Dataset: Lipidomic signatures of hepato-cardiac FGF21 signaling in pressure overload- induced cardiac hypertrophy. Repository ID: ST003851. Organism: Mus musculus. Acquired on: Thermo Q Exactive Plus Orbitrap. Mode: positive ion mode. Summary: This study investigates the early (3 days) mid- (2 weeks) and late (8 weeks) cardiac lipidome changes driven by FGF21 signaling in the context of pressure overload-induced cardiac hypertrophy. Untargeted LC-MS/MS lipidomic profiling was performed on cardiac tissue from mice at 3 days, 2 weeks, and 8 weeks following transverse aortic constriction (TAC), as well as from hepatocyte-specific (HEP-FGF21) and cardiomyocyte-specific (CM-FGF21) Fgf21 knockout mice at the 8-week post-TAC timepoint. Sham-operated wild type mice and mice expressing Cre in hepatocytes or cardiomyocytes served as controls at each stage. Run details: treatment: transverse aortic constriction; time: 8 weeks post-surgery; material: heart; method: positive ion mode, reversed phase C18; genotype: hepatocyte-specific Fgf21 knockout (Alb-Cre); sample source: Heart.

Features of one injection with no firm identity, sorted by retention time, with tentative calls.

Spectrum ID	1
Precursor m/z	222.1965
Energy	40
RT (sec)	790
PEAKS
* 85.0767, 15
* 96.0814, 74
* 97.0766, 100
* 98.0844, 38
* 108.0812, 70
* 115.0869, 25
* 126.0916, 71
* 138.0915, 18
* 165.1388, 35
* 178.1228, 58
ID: Best ion formula, uncertain: C13H24N3+. This spectrum alone may not be enough to confirm it. The spectrum may be mixed.
Annotated peaks: 85.0767 C4H9N2+; 96.0814 C6H10N+; 97.0766 C5H9N2+; 108.0812 C7H10N+; 165.1388 C10H17N2+ loss of C3H7N

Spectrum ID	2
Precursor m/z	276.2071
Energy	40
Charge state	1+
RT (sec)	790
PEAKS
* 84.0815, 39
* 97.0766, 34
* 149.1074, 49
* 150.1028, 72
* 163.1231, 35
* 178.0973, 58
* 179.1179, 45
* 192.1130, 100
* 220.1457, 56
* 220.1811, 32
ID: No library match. No confident formula. Neutral losses: C4H8 to 220.1457. By mass alone: 150.1028 C8H12N3+, 97.0766 C5H9N2+, 84.0815 C5H10N+. Possible markers: 84.0815 (lysine or pipecolate immonium).

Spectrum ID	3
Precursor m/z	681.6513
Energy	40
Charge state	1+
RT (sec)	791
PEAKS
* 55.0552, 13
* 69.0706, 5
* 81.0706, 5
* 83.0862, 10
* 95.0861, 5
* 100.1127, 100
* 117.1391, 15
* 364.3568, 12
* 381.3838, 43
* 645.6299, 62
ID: [M+H]+ of C42H84N2O4; a weak lead is CCCCCCC(O)CCCCCCCCCCC(=O)NCCCCCCNC(=O)CCCCCCCCCCC(O)CCCCCC or something close to it. Likely class: Fatty Acyls.
Annotated peaks: 55.0552 C4H7+; 69.0706 C5H9+; 81.0706 C6H9+; 83.0862 C6H11+; 95.0861 C7H11+; 100.1127 C6H14N+; 117.1391 C6H17N2+
Ranked candidates for C42H84N2O4 [M+H]+: CCCCCCC(O)CCCCCCCCCCC(=O)NCCCCCCNC(=O)CCCCCCCCCCC(O)CCCCCC: 0.56; not listed: 0.44
